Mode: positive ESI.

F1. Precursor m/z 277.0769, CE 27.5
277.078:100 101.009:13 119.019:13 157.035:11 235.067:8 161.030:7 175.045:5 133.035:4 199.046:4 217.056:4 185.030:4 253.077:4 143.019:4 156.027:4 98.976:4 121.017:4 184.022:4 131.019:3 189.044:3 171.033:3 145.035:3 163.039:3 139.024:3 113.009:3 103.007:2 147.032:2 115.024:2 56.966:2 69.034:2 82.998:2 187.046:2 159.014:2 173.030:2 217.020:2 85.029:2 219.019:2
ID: Neutral losses: C2H2O to 235.067, C2H4O2 to 217.056, C5H8O4 to 145.035, C6H10O4 to 131.019.

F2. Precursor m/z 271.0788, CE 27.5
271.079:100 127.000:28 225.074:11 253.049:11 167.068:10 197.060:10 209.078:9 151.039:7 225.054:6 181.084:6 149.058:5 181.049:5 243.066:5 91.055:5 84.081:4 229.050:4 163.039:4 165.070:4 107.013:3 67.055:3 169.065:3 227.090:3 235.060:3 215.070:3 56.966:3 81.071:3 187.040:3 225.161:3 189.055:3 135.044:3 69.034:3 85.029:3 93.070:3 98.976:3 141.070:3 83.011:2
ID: Neutral losses: CO2 to 227.090, CH2O2 to 225.074. Small ions: 141.070 C11H9+, 93.070 C7H9+, 91.055 C7H7+, 85.029 C4H5O2+, 84.081 C5H10N+.

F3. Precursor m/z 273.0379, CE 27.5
273.039:100[precursor] 245.044:7[C13H9O5+ loss of CO] 171.044:7[C11H7O2+] 219.029:3[C11H7O5+ loss of C3H2O] 217.050:2[C12H9O4+ loss of C2O2] 227.034:2[C13H7O4+ loss of CH2O2] 199.039:2[C12H7O3+ loss of C2H2O3] 107.013:1 189.055:1[C11H9O3+ loss of C3O3] 255.029:1 163.039:1 165.018:1[C8H5O4+] 115.054:1 123.044:1 143.049:1[C10H7O+] 153.018:1[C7H5O4+] 191.034:1[C10H7O4+ loss of C4H2O2] 137.024:1[C7H5O3+]
ID: Tentative composition C14H9O6+. Estimated probability 0.80.
Ranked candidates for C14H8O6 [M+H]+: Quinalizarin, O=C1c2ccc(O)c(O)c2C(=O)c2c(O)ccc(O)c21, p=0.18; 1,4,5,8-tetrahydroxyanthraquinone, O=C1c2c(O)ccc(O)c2C(=O)c2c(O)ccc(O)c21, p=0.05; none of these, p=0.77

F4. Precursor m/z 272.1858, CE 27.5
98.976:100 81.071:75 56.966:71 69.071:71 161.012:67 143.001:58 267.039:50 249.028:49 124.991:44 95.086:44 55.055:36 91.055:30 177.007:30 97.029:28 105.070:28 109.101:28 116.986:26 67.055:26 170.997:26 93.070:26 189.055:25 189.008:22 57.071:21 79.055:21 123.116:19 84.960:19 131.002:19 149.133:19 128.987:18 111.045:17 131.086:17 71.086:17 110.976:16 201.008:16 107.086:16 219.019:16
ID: C14H26NO4+; most likely C14H22O4 as [M+NH4]+. No structure assigned. Much of the strong signal is not assigned to this ion.

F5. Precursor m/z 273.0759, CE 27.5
153.018:100[C7H5O4+] 199.076:98[C13H11O2+ loss of C2H2O3] 227.070:81[C14H11O3+ loss of CH2O2] 149.024:58[C8H5O3+] 273.076:32[precursor] 255.065:28[C15H11O4+ loss of H2O] 91.055:16[C7H7+] 189.055:15[C11H9O3+ loss of C4H4O2] 153.070:13[C12H9+] 181.065:8[C13H9O+ loss of C2H4O4] 121.029:8[C7H5O2+] 131.086:7 68.998:6[C3HO2+] 103.055:4[C8H7+]
ID: [M+H]+ of C15H12O5; best candidate, uncertain: Pinobanksin, O=C1c2c(O)cc(O)cc2OC(c2ccccc2)C1O. Estimated probability 0.63.
Ranked candidates for C15H12O5 [M+H]+: Pinobanksin, O=C1c2c(O)cc(O)cc2OC(c2ccccc2)C1O, p=0.63; 4,6,7-trihydroxy-3-phenyl-3,4-dihydrochromen-2-one, O=C1Oc2cc(O)c(O)cc2C(O)C1c1ccccc1, p=0.05; none of these, p=0.32

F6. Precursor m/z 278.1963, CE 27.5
186.185:100[C11H24NO+ loss of C2H4O4] 211.133:78[C12H19O3+ loss of CH9NO2] 88.076:72 97.065:57[C6H9O+] 216.074:38 105.034:35[C7H5O+] 230.211:34 260.100:33 149.023:31 97.029:27[C5H5O2+] 98.069:27 163.039:26 164.043:26 132.102:23 232.069:23 69.071:22[C5H9+] 193.123:20[C12H17O2+ loss of CH11NO3] 186.063:18 138.055:18 176.079:16 58.066:15 215.071:15 130.073:15 133.101:15[C10H13+] 259.097:15 81.071:14[C6H9+] 104.071:14 98.976:14 79.055:13[C6H7+] 86.061:13 57.071:13[C4H9+] 175.112:13[C12H15O+] 158.068:13 91.055:12[C7H7+] 95.050:12[C6H7O+] 174.027:12
ID: Tentative composition C13H28NO5+. Estimated probability 0.78.

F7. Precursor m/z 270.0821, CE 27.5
217.034:100[C8H9O7+ loss of 2 H2O + NH3] 73.066:88[C4H9O+] 163.039:59 161.045:33[C6H9O5+] 235.045:29[C8H11O8+ loss of H2O + NH3] 238.119:26 87.045:25[C4H7O2+] 85.029:21[C4H5O2+] 224.126:18 56.966:18 120.081:18 59.050:17[C3H7O+] 135.044:17 70.066:16 131.034:12[C5H7O4+] 143.002:12 246.989:10 91.076:10[C4H11O2+] 103.039:9[C4H7O3+] 75.045:9[C3H7O2+] 98.976:9 105.070:9 69.034:8[C4H5O+] 84.081:8 89.039:8[C7H5+] 124.076:8 145.028:8 218.995:8 97.029:8[C5H5O2+] 85.065:7[C5H9O+] 136.062:7 132.081:7 72.081:7 121.065:7 110.072:7 103.054:7
ID: C8H16NO9+; most likely C8H12O9 as [M+NH4]+. No structure assigned. Estimated probability 0.77.

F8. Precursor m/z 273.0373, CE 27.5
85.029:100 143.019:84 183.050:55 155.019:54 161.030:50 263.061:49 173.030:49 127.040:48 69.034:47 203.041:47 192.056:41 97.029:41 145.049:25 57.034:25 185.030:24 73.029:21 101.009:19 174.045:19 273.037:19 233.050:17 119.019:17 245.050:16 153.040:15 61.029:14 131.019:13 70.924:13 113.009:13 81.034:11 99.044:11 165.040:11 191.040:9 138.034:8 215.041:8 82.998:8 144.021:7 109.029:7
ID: Small ions: 127.040 C6H7O3+, 109.029 C6H5O2+, 99.044 C5H7O2+, 97.029 C5H5O2+, 85.029 C4H5O2+, 73.029 C3H5O2+. Ranked ion formulas (unconfirmed): C7H14O9P+ (60% of fragment height).

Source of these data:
Species named by the depositors: Coffea arabica
MS platform: Q Exactive
Title: Reference metabolome of Coffea arabica, several tissues, redundant spectra removed
